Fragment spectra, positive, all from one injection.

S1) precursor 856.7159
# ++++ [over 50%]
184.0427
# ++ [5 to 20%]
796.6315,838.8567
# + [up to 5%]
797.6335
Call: Ion formula probably C50H99NO7P+. This scan alone may not settle the call. Estimated probability 0.75. It comes off at 1502 s.

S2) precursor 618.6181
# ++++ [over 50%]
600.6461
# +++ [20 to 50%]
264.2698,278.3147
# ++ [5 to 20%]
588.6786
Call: Ion formula probably C41H80NO2+. Much of the strong signal is not assigned to this ion. It comes off at 1492 s.

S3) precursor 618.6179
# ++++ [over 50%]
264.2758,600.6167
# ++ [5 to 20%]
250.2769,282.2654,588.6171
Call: The ion is C41H80NO2+. This scan alone may not settle the call. Much of the strong signal is not assigned to this ion. It comes off at 1501 s.

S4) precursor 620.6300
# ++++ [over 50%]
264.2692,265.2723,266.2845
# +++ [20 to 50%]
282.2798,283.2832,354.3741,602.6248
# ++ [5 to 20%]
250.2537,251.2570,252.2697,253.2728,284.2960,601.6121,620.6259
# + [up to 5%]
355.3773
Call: Likely inorganic or metal-containing ion. This scan alone may not settle the call. Estimated probability 0.75. It comes off at 1496 s.

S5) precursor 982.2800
# ++++ [over 50%]
281.0063,355.0755,429.1048 [C21H19NO9+•],430.1364 [C33H18O+•],431.2007 [C31H27O2+],503.1993,504.1370,505.1270
# +++ [20 to 50%]
282.0449 [C8H12NO10+],283.0975 [C17H15O4+],299.0791 [C16H13NO5+•],341.0987,356.0267,357.0624 [C21H11NO5+•],965.2542 [C43H49O25+ loss of NH3]
# ++ [5 to 20%]
267.0285,341.9786 [C4H8NO17+],964.1592
Call: Ion formula probably C43H52NO25+. This scan alone may not settle the call. Estimated probability 0.70. It comes off at 1490 s.

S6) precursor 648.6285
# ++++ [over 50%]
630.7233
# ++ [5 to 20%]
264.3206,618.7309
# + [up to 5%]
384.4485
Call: Ion formula probably C42H82NO3+. Another ion of the same compound would help confirm this. Much of the strong signal is not assigned to this ion. It comes off at 1500 s.

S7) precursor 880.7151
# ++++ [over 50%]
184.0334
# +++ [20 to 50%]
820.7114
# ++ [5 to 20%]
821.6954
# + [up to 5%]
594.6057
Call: The ion is C52H99NO7P+. This scan alone may not settle the call. It comes off at 1492 s.

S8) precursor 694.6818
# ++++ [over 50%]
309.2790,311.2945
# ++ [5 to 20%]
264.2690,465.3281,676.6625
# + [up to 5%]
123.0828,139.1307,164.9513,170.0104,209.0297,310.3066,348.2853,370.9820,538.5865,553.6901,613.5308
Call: Candidate ion formulas, none certain: C43H88N3O3+ (score 0.16, explains 40%). It comes off at 1499 s.

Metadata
Species: Homo sapiens
Instrument: LTQ Velos ETD
Run details: clinical group: undiagnosed disease network participant (proband or relative); material: blood plasma; method: LC-MS/MS lipidomics, positive mode
Title: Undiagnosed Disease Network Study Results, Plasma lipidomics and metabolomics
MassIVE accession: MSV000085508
